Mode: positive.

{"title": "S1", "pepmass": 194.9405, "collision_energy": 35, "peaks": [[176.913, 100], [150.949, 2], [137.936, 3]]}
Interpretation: Reads as inorganic or metal-containing ion. Elutes at 105.6 min.

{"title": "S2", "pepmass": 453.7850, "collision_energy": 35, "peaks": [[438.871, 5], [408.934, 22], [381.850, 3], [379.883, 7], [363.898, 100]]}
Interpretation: Reads as inorganic or metal-containing ion. Elutes at 105.8 min.

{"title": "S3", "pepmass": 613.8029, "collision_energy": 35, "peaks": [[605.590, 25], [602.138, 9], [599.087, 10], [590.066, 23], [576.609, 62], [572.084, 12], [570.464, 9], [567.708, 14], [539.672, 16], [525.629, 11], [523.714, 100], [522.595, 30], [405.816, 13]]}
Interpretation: Reads as inorganic or metal-containing ion. The spectrum may be mixed. Elutes at 105.8 min.

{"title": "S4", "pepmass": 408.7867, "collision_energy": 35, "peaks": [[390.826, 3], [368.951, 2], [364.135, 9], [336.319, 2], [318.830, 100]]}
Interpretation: Reads as inorganic or metal-containing ion. The spectrum may be mixed. Elutes at 105.8 min.

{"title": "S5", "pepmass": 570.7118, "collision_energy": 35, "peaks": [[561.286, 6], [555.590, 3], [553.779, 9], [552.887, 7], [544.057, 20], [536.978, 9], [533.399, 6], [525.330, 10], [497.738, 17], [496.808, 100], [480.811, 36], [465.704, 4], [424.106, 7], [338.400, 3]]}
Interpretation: Reads as inorganic or metal-containing ion. Elutes at 106.0 min.

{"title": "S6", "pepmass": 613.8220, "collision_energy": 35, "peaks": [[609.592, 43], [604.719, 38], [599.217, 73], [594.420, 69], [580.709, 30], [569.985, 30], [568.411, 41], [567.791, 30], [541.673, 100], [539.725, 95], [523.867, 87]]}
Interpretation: Reads as inorganic or metal-containing ion. Elutes at 106.0 min.

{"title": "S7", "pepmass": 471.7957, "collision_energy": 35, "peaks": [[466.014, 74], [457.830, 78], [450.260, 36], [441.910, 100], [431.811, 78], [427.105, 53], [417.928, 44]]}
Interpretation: Reads as inorganic or metal-containing ion. Elutes at 106.2 min.

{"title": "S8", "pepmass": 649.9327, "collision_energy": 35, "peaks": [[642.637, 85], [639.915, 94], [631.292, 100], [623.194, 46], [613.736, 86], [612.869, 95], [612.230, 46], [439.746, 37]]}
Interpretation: Reads as inorganic or metal-containing ion. The spectrum may be mixed. Elutes at 106.3 min.

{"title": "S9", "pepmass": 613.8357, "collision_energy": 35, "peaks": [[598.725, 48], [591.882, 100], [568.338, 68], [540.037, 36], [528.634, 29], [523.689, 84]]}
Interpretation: Reads as inorganic or metal-containing ion. The spectrum may be mixed. Elutes at 106.3 min.

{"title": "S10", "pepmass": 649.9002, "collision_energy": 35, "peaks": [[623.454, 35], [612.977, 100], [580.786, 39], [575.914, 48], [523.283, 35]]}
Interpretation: Reads as inorganic or metal-containing ion. The spectrum may be mixed. Elutes at 106.4 min.

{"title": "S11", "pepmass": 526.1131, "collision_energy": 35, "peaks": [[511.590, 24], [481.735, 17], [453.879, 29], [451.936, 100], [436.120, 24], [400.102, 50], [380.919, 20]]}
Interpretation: Reads as inorganic or metal-containing ion. The spectrum may be mixed. Elutes at 106.4 min.

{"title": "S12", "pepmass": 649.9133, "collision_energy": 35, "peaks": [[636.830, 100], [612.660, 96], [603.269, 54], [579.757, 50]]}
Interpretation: Reads as inorganic or metal-containing ion. The spectrum may be mixed. Elutes at 106.7 min.

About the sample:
Listed for the study as a whole: Petroselinum crispum, blank sample
Instrument: LTQ-FT (Thermo Fisher Scientific)
This injection: organism: Petroselinum crispum; treatment: cultivation shelf grown; cultivar: Paramount; tissue: root
Dataset: LC-MS analysis of parsley
